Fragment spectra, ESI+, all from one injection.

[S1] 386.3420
(97.0655, 9) <C6H9O+>
(105.0701, 100) <C8H9+>
(106.0729, 17)
(122.0964, 15) <C8H12N+>
(148.0748, 12) <C9H10NO+>
(202.0722, 10)
(205.1928, 11) <C15H25+>
(212.2391, 9) <C14H30N+>
(343.2278, 11)
(386.3460, 19) <C26H44NO+ precursor>
A weak lead: FA 18:1 amide of phenethylamine, C26H43NO, [M+H]+. Elutes at 789 s.

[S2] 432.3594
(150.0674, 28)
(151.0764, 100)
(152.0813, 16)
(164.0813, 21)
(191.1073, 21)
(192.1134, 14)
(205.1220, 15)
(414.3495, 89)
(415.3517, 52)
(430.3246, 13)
Mass differences fit H2O to 414.3495. Ranked ion formulas (unconfirmed): C26H46N3O2+ 0.90. If right, neutral C26H45N3O2, [M+H]+. Assuming C26H46N3O2+: fragment formulas: 414.3495 C26H44N3O+, 205.1220 C13H17O2+, 192.1134 C10H14N3O+, 191.1073 C12H15O2+, 164.0813 C8H10N3O+, 151.0764 C9H11O2+. Elutes at 764 s.

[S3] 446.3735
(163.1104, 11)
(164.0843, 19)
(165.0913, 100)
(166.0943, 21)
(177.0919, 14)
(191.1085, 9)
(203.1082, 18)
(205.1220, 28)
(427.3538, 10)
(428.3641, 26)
Mass differences fit H2O to 428.3641. Ranked ion formulas (unconfirmed): C27H48N3O2+ 0.56. If right, neutral C27H47N3O2, [M+H]+. Assuming C27H48N3O2+: fragments: 428.3641 C27H46N3O+, 205.1220 C13H17O2+, 203.1082 C13H15O2+, 191.1085 C12H15O2+, 177.0919 C11H13O2+, 165.0913 C10H13O2+. Elutes at 782 s.

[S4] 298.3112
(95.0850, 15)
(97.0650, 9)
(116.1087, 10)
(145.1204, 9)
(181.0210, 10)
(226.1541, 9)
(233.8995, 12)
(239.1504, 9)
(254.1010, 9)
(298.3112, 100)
Tentative composition C19H40NO+. Elutes at 771 s.

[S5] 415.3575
(116.0547, 15)
(123.0809, 17) <C8H11O+>
(151.0753, 100) <C9H11O2+>
(152.0806, 13)
(152.9383, 11)
(177.0926, 16) <C11H13O2+>
(191.1072, 41) <C12H15O2+>
(205.1195, 11)
(273.2198, 25) <C19H29O+>
(413.3275, 12)
Tentative composition C28H47O2+. Elutes at 772 s.
Chance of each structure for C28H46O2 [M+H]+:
  dehydro-gamma-tocopherol, Cc1c(O)cc2c(c1C)OC(C)(CCCC(C)CCCC(C)CCCC(C)C)C=C2 (0.21)
  CC(C)=CCCC(C)CCCC(C)CCCC1(C)CCc2cc(O)c(C)c(C)c2O1 (0.04)
  CC(=CCCC1(C)CCc2cc(O)c(C)c(C)c2O1)CCCC(C)CCCC(C)C (0.04)
  CC(C)=CCCC(C)CCCC(C)CCCC1(C)CCc2c(C)c(O)cc(C)c2O1 (0.04)
  CC(=CCCC(C)CCCC1(C)CCc2c(C)c(O)cc(C)c2O1)CCCC(C)C (0.04)
  other (0.63)

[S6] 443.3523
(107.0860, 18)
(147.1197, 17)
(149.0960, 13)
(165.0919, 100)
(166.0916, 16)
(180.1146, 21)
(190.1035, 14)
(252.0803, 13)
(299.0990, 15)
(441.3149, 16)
Tentative composition C29H47O3+. Some main peaks are unassigned, so the spectrum may be mixed. Elutes at 762 s.

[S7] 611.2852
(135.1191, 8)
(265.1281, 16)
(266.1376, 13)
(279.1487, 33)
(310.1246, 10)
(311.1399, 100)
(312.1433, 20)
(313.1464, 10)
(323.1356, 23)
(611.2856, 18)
Tentative composition C33H40N4NaO6+. This scan alone may not settle the call. Elutes at 796 s.

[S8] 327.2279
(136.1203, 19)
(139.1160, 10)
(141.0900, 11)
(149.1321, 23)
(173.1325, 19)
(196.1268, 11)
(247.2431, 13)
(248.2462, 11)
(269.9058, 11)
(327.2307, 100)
Tentative composition C20H32NaO2+. This scan alone may not settle the call. Elutes at 753 s.

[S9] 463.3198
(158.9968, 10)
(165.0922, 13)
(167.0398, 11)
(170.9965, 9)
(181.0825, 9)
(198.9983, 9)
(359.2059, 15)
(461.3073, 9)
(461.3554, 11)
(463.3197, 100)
Tentative composition C29H44NaO3+. Another ion of the same compound would help confirm this. Elutes at 793 s.

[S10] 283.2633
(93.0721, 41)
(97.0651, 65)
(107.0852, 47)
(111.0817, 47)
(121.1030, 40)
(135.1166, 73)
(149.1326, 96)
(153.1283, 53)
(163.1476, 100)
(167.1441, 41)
Composition C18H35O2+; not identified further. Elutes at 749 s.

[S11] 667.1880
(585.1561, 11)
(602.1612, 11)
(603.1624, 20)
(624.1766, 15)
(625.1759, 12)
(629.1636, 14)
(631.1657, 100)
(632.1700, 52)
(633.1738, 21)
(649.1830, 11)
Mass differences fit 2 H2O to 631.1657, C2H2O to 625.1759, HNCO to 624.1766. Ranked ion formulas (unconfirmed): C22H39N2O19S+ 0.27. Elutes at 788 s.

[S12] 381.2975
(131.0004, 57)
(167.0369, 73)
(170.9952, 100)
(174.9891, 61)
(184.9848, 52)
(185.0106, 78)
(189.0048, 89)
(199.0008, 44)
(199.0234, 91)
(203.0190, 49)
No confident match or formula. Elutes at 754 s.

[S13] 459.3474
(109.1017, 6) <C8H13+>
(137.0957, 8) <C9H13O+>
(149.0974, 9) <C10H13O+>
(165.0913, 100) <C10H13O2+>
(166.0926, 15)
(175.1118, 4) <C12H15O+>
(177.0898, 6) <C11H13O2+>
(203.1081, 6) <C13H15O2+>
(205.1228, 12) <C13H17O2+>
(413.3391, 8) <C28H45O2+>
Likely formula C29H46O4 ([M+H]+, ion C29H47O4+). Elutes at 758 s.
Chance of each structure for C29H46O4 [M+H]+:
  CC(=CCCC(C)CCCC(C)CCCC1(C)CCc2c(C)c(O)c(C)c(C)c2O1)C(=O)O (in silico) (0.13)
  Cc1c(C)c2c(c(C=O)c1O)CCC(C)(C(=O)CCC(C)CCCC(C)CCCC(C)C)O2 (0.10)
  other (0.77)

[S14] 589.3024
(288.1480, 20) <C19H18N3+>
(289.1512, 5)
(299.1406, 10)
(300.1421, 7) <C14H22NO6+>
(301.1561, 100)
(302.1584, 19)
Tentatively CCC1=C(C)C(=O)NC1=Cc1[nH]c(Cc2[nH]c(CC3=NC(=O)C(C)=C3CC)c(CCC(=O)O)c2C)c(C)c1CCC(=O)O or a related isomer (C33H40N4O6, [M+H]+). Elutes at 793 s.
Chance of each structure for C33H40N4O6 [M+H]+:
  CCC1=C(C)C(=Cc2[nH]c(Cc3[nH]c(C=C4NC(=O)C(CC)=C4C)c(C)c3CCC(=O)O)c(CCC(=O)O)c2C)NC1=O (0.25)
  CCC1=C(C)C(=Cc2[nH]c(Cc3[nH]c(C=C4NC(=O)C(C)=C4CC)c(C)c3CCC(=O)O)c(CCC(=O)O)c2C)NC1=O (0.20)
  CCC1=C(C)C(=O)N=C1Cc1[nH]c(Cc2[nH]c(CC3=NC(=O)C(C)=C3CC)c(C)c2CCC(=O)O)c(CCC(=O)O)c1C (0.06)
  CCC1=C(C)C(=O)NC1=Cc1[nH]c(Cc2[nH]c(CC3=NC(=O)C(C)=C3CC)c(CCC(=O)O)c2C)c(C)c1CCC(=O)O (0.04)
  other (0.45)

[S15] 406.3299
(139.1209, 7)
(162.1409, 7)
(185.1574, 8)
(239.0334, 9)
(269.2307, 7)
(321.2159, 7)
(360.3239, 100) <C24H42NO+>
(361.3291, 23)
(362.3263, 14)
(406.3298, 45) <C25H44NO3+ precursor>
Tentative composition C25H44NO3+. This scan alone may not settle the call. Elutes at 753 s.

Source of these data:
Organisms in the study include: Homo sapiens, Rattus norvegicus
Acquired on: maXis
Preparation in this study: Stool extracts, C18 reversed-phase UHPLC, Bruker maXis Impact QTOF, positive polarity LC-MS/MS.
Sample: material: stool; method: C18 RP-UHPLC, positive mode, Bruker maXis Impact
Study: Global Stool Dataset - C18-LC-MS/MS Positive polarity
